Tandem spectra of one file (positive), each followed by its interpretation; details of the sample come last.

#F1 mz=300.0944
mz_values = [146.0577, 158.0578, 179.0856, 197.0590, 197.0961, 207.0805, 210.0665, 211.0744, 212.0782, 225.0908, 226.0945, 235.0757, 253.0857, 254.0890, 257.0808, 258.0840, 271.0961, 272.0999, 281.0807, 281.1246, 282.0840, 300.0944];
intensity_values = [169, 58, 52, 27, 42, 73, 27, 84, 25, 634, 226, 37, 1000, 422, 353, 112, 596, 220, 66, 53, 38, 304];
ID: Probably not a sample metabolite as such: calcium adduct ion, CaC12H22NO3S+. Observed at 3.2 min.

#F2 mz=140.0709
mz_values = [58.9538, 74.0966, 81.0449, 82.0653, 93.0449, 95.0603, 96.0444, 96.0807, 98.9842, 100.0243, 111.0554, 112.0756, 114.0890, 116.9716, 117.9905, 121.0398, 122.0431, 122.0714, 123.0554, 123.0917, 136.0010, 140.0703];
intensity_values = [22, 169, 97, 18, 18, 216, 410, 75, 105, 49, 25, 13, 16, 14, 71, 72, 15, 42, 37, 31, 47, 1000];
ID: Ion formula C7H10NO2+; adduct and structure open. Possibly formed in the source. Observed at 0.3 min.

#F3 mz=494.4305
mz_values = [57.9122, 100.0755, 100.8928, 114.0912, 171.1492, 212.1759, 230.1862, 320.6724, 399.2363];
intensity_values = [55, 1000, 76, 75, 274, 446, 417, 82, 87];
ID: C29H56N3O3+; most likely C29H55N3O3 as [M+H]+. No structure assigned. Observed at 7.2 min.
Peak assignments: 100.0755: C5H10NO+; 114.0912: C6H12NO+; 171.1492: C9H19N2O+; 212.1759: C11H22N3O+; 230.1862: C11H24N3O2+

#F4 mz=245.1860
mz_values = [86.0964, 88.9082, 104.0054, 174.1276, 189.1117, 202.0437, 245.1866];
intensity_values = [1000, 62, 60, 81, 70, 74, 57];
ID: C12H25N2O3+; most likely C12H24N2O3 as [M+H]+. No structure assigned. Class: Carboxylic acids and derivatives. A better scan would help confirm this. Observed at 3.1 min.
Possible structures for C12H24N2O3 [M+H]+ (probability): Leucylleucine, CC(C)CC(N)C(=O)NC(CC(C)C)C(=O)O (28%); H-Leu-Ile-OH, CCC(C)C(NC(=O)C(N)CC(C)C)C(=O)O (3%); other (69%)
Peak assignments: 86.0964: C5H12N+; 174.1276: C12H16N+ (loss of H9NO3); 245.1866: precursor

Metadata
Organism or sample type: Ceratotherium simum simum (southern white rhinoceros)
Acquired on: Q Exactive
Preparation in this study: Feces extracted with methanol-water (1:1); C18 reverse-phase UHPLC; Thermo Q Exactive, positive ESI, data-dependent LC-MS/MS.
Sex: female
Method: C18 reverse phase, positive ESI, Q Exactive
Setting: zoo
Extract: methanol-water (1:1)
Latitude and longitude as deposited: 32.88 N, 117.23 W
Health: healthy
Material: feces
Data set: SD Zoo - Rhino fecal samples 2019
Repository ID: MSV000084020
